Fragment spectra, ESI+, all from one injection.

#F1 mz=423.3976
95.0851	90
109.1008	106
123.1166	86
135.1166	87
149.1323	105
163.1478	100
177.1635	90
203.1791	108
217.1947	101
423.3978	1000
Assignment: Main product ions: 203.1791 C15H23+, 149.1323 C11H17+, 109.1008 C8H13+. Ion formula probably C31H51+. RT 22.1 min.

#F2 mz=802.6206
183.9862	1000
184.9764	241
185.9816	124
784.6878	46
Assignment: Ion formula probably C45H87NO8P+. The selected precursor is its M+2 isotope peak. RT 22.0 min.

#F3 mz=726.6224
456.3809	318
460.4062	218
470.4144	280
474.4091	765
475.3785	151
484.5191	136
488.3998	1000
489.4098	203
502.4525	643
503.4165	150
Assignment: Ion formula C43H84NO7+; adduct and structure open. A better scan would help confirm this. RT 22.0 min.

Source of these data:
Source given for the study: soil microbial community
Mass spectrometer: LTQ Orbitrap Velos Pro
Study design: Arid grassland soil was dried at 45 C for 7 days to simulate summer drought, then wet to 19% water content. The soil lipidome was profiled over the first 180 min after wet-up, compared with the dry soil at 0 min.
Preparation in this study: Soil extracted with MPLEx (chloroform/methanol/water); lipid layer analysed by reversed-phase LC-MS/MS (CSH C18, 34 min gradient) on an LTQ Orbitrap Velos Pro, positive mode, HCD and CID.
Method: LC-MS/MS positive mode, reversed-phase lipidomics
Time: 90 min after wet-up
Treatment: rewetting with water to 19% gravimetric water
Material: arid grassland soil
Project: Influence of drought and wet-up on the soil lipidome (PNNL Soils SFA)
